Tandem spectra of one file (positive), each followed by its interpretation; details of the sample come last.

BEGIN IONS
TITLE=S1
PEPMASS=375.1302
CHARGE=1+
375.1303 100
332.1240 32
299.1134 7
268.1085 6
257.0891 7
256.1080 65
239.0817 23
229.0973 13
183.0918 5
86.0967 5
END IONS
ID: Tentative composition C17H19N4O6+. RT 2.5 min.

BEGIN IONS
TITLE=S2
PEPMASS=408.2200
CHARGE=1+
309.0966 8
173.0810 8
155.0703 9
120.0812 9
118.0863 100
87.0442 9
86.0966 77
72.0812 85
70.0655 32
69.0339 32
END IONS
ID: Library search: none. Tentative formulas, best first: C22H34NO4S+ (score 0.76, explains 87%); C16H35NNaO9+ (score 0.18, explains 91%). The first would be C22H33NO4S as [M+H]+. Low-mass fragments fit 155.0703 C8H11O3+, 120.0812 C8H10N+, 118.0863 C5H12NO2+, 87.0442 C4H7O2+, 86.0966 C5H12N+, 72.0812 C4H10N+, 70.0655 C4H8N+, 69.0339 C4H5O+. Often a marker: 86.0966 (leucine or isoleucine immonium), 70.0655 (proline immonium); isomers are possible. RT 2.7 min.

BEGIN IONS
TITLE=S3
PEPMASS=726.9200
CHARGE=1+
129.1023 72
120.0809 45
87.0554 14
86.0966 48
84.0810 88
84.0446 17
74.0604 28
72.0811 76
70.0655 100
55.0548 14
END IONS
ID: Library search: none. No confident formula. Low-mass fragments fit 129.1023 C6H13N2O+, 120.0809 C8H10N+, 86.0966 C5H12N+, 84.0810 C5H10N+, 84.0446 C4H6NO+, 74.0604 C3H8NO+, 72.0811 C4H10N+, 70.0655 C4H8N+. Often a marker: 120.0809 (phenylalanine immonium), 86.0966 (leucine or isoleucine immonium), 84.0810 (lysine or pipecolate immonium); isomers are possible. RT 2.7 min.

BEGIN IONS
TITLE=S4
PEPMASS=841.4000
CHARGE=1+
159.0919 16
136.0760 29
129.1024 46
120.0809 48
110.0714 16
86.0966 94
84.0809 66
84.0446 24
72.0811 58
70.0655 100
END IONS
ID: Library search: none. No confident formula. Low-mass fragments fit 136.0760 C8H10NO+, 129.1024 C6H13N2O+, 120.0809 C8H10N+, 86.0966 C5H12N+, 84.0809 C5H10N+, 84.0446 C4H6NO+, 72.0811 C4H10N+, 70.0655 C4H8N+. Often a marker: 136.0760 (tyrosine immonium), 120.0809 (phenylalanine immonium), 86.0966 (leucine or isoleucine immonium); isomers are possible. RT 2.7 min.

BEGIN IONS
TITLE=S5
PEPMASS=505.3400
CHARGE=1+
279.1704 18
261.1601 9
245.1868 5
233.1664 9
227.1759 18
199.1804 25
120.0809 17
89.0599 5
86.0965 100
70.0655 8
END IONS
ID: Tentatively CC(C)CC(N)C(=O)NC(CC(C)C)C(=O)NC(CC(C)C)C(=O)NC(Cc1ccccc1)C(=O)O or a related isomer (C27H44N4O5, [M+H]+). Likely class: Polypeptides. RT 2.7 min.
Ranked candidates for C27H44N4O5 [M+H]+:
  CC(C)CC(N)C(=O)NC(CC(C)C)C(=O)NC(CC(C)C)C(=O)NC(Cc1ccccc1)C(=O)O: 0.12
  CCC(C)C(N)C(=O)NC(C(=O)NC(C(=O)NC(Cc1ccccc1)C(=O)O)C(C)CC)C(C)CC: 0.06
  other: 0.82

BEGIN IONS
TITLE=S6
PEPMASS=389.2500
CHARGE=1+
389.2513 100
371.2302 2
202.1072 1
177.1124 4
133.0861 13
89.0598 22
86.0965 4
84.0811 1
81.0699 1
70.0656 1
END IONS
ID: Tentative composition C15H37N2O9+. Another ion of the same compound would help confirm this. RT 2.8 min.

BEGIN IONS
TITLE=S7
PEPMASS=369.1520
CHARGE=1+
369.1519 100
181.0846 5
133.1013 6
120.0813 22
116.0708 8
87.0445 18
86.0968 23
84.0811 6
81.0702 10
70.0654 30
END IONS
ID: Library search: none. No confident formula. Low-mass fragments fit 133.1013 C10H13+, 120.0813 C8H10N+, 116.0708 C5H10NO2+, 87.0445 C4H7O2+, 86.0968 C5H12N+, 84.0811 C5H10N+, 81.0702 C6H9+, 70.0654 C4H8N+. Often a marker: 120.0813 (phenylalanine immonium), 86.0968 (leucine or isoleucine immonium), 84.0811 (lysine or pipecolate immonium); isomers are possible. RT 2.8 min.

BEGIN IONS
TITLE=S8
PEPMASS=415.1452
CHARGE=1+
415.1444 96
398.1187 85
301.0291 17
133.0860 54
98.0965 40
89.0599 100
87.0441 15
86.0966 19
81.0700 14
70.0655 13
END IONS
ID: [M+H]+ of C17H20F6N2O3; best candidate, uncertain: flecainide, O=C(NCC1CCCCN1)c1cc(OCC(F)(F)F)ccc1OCC(F)(F)F. Likely class: Benzene and substituted derivatives. RT 2.8 min.
Ranked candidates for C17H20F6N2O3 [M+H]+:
  flecainide, O=C(NCC1CCCCN1)c1cc(OCC(F)(F)F)ccc1OCC(F)(F)F: 0.64
  other: 0.36

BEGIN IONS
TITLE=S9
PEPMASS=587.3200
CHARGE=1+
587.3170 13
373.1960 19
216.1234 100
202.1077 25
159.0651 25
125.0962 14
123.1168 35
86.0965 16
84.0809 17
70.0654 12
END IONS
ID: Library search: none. No confident formula. Low-mass fragments fit 125.0962 C8H13O+, 123.1168 C9H15+, 86.0965 C5H12N+, 84.0809 C5H10N+, 70.0654 C4H8N+. Often a marker: 86.0965 (leucine or isoleucine immonium), 84.0809 (lysine or pipecolate immonium); isomers are possible. RT 2.9 min.

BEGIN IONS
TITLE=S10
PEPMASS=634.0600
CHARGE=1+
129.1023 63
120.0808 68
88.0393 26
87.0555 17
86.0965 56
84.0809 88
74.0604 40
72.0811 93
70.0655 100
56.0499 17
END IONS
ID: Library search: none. Tentative formulas, best first: C17H24N5O17S2+ (score 0.10, explains 98%). Low-mass fragments fit 129.1023 C6H13N2O+, 120.0808 C8H10N+, 88.0393 C3H6NO2+, 86.0965 C5H12N+, 84.0809 C5H10N+, 74.0604 C3H8NO+, 72.0811 C4H10N+, 70.0655 C4H8N+. Often a marker: 120.0808 (phenylalanine immonium), 86.0965 (leucine or isoleucine immonium), 84.0809 (lysine or pipecolate immonium); isomers are possible. RT 2.9 min.

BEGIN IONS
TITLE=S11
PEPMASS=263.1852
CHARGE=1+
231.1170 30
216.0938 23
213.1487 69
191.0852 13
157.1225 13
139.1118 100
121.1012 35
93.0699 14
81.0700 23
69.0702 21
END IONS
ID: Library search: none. No confident formula. Low-mass fragments fit 157.1225 C9H17O2+, 69.0702 C5H9+. RT 2.9 min.

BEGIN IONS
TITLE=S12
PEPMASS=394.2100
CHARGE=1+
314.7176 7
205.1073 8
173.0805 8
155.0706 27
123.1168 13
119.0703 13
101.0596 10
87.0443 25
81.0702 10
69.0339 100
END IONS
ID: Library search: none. No confident formula. Low-mass fragments fit 155.0706 C8H11O3+, 123.1168 C9H15+, 119.0703 C5H11O3+, 101.0596 C5H9O2+, 87.0443 C4H7O2+, 81.0702 C6H9+, 69.0339 C4H5O+. RT 3.1 min.

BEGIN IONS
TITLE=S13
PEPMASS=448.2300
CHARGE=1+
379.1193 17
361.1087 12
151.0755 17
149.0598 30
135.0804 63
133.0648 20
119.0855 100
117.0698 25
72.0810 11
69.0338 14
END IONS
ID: Tentative composition C24H34NO7+. RT 3.2 min.

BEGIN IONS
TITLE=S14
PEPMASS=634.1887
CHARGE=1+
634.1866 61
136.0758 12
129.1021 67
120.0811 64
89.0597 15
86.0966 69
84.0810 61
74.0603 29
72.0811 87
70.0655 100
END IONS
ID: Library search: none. No confident formula. Low-mass fragments fit 129.1021 C6H13N2O+, 120.0811 C8H10N+, 89.0597 C4H9O2+, 86.0966 C5H12N+, 84.0810 C5H10N+, 74.0603 C3H8NO+, 72.0811 C4H10N+, 70.0655 C4H8N+. Often a marker: 120.0811 (phenylalanine immonium), 89.0597 (polyethylene glycol unit), 86.0966 (leucine or isoleucine immonium); isomers are possible. RT 3.2 min.

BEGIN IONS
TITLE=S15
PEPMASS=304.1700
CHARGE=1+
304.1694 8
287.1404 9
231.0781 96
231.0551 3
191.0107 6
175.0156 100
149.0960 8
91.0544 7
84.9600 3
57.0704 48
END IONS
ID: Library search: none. No confident formula. Low-mass fragments fit 91.0544 C7H7+, 57.0704 C4H9+. RT 3.2 min.

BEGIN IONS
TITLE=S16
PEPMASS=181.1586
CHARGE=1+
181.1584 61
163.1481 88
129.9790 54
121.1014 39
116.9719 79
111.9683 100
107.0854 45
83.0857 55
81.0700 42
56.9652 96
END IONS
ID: Composition C12H21O+; not identified further. RT 3.3 min.

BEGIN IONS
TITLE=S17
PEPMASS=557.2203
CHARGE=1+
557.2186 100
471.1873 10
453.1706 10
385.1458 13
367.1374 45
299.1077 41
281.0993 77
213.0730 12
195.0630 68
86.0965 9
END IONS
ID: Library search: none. No confident formula. Low-mass fragments fit 86.0965 C5H12N+. RT 3.3 min.

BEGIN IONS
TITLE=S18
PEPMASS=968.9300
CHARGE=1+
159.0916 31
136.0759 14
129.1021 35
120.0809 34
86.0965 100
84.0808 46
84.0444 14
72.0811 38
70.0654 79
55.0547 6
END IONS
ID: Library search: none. No confident formula. Low-mass fragments fit 159.0916 C10H11N2+, 136.0759 C8H10NO+, 120.0809 C8H10N+, 86.0965 C5H12N+, 84.0808 C5H10N+, 84.0444 C4H6NO+, 72.0811 C4H10N+, 70.0654 C4H8N+. Often a marker: 159.0916 (tryptophan immonium), 120.0809 (phenylalanine immonium), 86.0965 (leucine or isoleucine immonium); isomers are possible. RT 3.3 min.

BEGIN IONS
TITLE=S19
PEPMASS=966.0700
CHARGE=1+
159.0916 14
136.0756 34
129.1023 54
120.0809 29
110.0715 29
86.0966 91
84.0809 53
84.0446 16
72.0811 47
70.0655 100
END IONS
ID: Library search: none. No confident formula. Low-mass fragments fit 136.0756 C8H10NO+, 129.1023 C6H13N2O+, 120.0809 C8H10N+, 110.0715 C5H8N3+, 86.0966 C5H12N+, 84.0809 C5H10N+, 72.0811 C4H10N+, 70.0655 C4H8N+. Often a marker: 136.0756 (tyrosine immonium), 120.0809 (phenylalanine immonium), 110.0715 (histidine immonium); isomers are possible. RT 3.4 min.

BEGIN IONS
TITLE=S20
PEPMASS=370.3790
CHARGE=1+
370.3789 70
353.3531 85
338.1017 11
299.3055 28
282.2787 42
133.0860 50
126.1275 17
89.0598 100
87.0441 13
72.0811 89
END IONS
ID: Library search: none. No confident formula. Losses from the precursor: NH3 to 353.3531. Low-mass fragments fit 133.0860 C6H13O3+, 126.1275 C8H16N+, 89.0598 C4H9O2+, 87.0441 C4H7O2+, 72.0811 C4H10N+. Often a marker: 133.0860 (polyethylene glycol unit), 89.0598 (polyethylene glycol unit); isomers are possible. RT 3.4 min.

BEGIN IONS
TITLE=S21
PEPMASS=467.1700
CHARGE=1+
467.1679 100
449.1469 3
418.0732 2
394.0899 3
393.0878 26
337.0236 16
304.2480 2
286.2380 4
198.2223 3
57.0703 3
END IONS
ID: Tentative composition C24H28NaO8+. Another ion of the same compound would help confirm this. RT 3.4 min.

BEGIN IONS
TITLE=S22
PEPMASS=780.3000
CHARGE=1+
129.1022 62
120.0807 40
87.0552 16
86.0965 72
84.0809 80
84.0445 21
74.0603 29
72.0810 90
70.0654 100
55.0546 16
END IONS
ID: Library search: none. No confident formula. Low-mass fragments fit 129.1022 C6H13N2O+, 120.0807 C8H10N+, 86.0965 C5H12N+, 84.0809 C5H10N+, 84.0445 C4H6NO+, 74.0603 C3H8NO+, 72.0810 C4H10N+, 70.0654 C4H8N+. Often a marker: 120.0807 (phenylalanine immonium), 86.0965 (leucine or isoleucine immonium), 84.0809 (lysine or pipecolate immonium); isomers are possible. RT 3.5 min.

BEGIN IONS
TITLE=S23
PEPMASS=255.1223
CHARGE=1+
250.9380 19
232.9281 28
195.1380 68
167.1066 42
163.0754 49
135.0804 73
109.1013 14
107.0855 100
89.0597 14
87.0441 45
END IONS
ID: Tentative composition C13H19O5+. RT 3.5 min.

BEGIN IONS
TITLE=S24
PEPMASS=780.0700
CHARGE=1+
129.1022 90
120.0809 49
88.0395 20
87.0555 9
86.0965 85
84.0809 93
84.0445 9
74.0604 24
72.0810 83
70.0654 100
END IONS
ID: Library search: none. No confident formula. Low-mass fragments fit 129.1022 C6H13N2O+, 120.0809 C8H10N+, 88.0395 C3H6NO2+, 86.0965 C5H12N+, 84.0809 C5H10N+, 74.0604 C3H8NO+, 72.0810 C4H10N+, 70.0654 C4H8N+. Often a marker: 120.0809 (phenylalanine immonium), 86.0965 (leucine or isoleucine immonium), 84.0809 (lysine or pipecolate immonium); isomers are possible. RT 3.5 min.

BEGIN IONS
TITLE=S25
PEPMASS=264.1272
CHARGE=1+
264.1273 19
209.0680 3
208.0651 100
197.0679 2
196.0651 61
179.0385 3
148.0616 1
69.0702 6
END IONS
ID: Tentatively CSc1nc(NCC=C(C)C)c2ncn(C)c2n1 or a related isomer (C12H17N5S, [M+H]+). Likely class: Imidazopyrimidines. RT 3.5 min.
Ranked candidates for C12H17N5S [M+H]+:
  CSc1nc(NCC=C(C)C)c2ncn(C)c2n1: 0.47
  CSc1nc(NCC=C(C)C)c2c(ncn2C)n1: 0.09
  CSc1nc(NCC=C(C)C)c2n[nH]c(C)c2n1: 0.03
  other: 0.41

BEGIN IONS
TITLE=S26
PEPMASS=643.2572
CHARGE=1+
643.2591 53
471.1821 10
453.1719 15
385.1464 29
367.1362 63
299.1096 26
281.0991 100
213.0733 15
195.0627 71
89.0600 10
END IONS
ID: Likely CC(O)CC(=O)OC(C)CC(=O)OC(C)CC(=O)OC(C)CC(=O)OC(C)CC(=O)OC(C)CC(=O)OC(C)CC(=O)O (C28H44O15, [M+Na]+). Likely class: Carboxylic acids and derivatives. RT 3.5 min.
Ranked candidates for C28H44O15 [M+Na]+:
  CC(O)CC(=O)OC(C)CC(=O)OC(C)CC(=O)OC(C)CC(=O)OC(C)CC(=O)OC(C)CC(=O)OC(C)CC(=O)O: 0.78
  other: 0.22

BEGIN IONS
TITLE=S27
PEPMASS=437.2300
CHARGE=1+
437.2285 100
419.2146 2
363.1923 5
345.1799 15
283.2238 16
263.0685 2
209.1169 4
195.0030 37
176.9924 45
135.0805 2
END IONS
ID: Composition C25H34NaO5+; not identified further. Another ion of the same compound would help confirm this. RT 3.5 min.

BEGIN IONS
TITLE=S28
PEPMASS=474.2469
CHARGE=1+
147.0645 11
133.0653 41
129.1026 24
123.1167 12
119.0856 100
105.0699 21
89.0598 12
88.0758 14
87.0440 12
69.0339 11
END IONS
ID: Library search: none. No confident formula. Low-mass fragments fit 129.1026 C6H13N2O+, 123.1167 C9H15+, 119.0856 C9H11+, 105.0699 C8H9+, 89.0598 C4H9O2+, 88.0758 C4H10NO+, 87.0440 C4H7O2+, 69.0339 C4H5O+. RT 3.5 min.

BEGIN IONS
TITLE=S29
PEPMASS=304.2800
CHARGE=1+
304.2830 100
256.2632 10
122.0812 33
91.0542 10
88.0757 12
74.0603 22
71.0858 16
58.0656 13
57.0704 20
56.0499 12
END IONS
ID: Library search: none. No confident formula. Low-mass fragments fit 91.0542 C7H7+, 88.0757 C4H10NO+, 74.0603 C3H8NO+, 71.0858 C5H11+, 58.0656 C3H8N+, 57.0704 C4H9+, 56.0499 C3H6N+. Often a marker: 91.0542 (benzyl or tropylium); isomers are possible. RT 3.6 min.

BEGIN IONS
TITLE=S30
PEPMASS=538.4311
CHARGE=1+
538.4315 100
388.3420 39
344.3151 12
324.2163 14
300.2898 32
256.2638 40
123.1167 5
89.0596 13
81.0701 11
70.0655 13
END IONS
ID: Tentatively CCCCCCCCCCCCN(CCOCCOCCOCCO)CCOCCOCCOCCO or a related isomer (C28H59NO8, [M+H]+). RT 3.6 min.
Ranked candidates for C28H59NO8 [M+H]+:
  CCCCCCCCCCCCN(CCOCCOCCOCCO)CCOCCOCCOCCO: 0.69
  other: 0.31

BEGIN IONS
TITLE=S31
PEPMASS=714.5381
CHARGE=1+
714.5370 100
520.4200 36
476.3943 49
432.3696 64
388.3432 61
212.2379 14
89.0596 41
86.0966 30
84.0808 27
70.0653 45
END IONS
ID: Tentative composition C36H76NO12+. RT 3.6 min.
Ranked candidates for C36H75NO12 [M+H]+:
  CCCCCCCCCCCCN(CCOCCOCCOCCOCCOCCO)CCOCCOCCOCCOCCOCCO (in silico): 0.16
  other: 0.84

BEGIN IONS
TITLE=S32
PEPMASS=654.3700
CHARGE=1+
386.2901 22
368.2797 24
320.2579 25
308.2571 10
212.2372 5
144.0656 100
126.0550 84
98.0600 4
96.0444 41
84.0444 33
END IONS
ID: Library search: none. Tentative formulas, best first: C30H56NO14+ (score 0.74, explains 92%). Low-mass fragments fit 144.0656 C6H10NO3+, 126.0550 C6H8NO2+, 96.0444 C5H6NO+, 84.0444 C4H6NO+. Often a marker: 84.0444 (glutamate or glutamine fragment); isomers are possible. RT 3.6 min.

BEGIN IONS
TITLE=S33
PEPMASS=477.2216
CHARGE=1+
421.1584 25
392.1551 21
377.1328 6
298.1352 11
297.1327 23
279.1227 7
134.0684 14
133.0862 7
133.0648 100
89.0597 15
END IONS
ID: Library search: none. No confident formula. Losses from the precursor: C4H8 to 421.1584. Low-mass fragments fit 133.0862 C6H13O3+, 89.0597 C4H9O2+. RT 3.6 min.

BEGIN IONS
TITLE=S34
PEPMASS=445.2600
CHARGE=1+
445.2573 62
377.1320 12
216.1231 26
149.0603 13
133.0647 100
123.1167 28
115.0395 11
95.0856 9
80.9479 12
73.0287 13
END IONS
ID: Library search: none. No confident formula. Low-mass fragments fit 123.1167 C9H15+, 115.0395 C5H7O3+, 95.0856 C7H11+, 73.0287 C3H5O2+. RT 3.7 min.

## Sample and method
Source given for the study: environmental samples
Mass spectrometer: Q Exactive
Preparation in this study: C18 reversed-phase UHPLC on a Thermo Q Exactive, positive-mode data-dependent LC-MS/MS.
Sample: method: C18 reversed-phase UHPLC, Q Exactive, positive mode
Data set: EMP 500 Metabolomics
Tags: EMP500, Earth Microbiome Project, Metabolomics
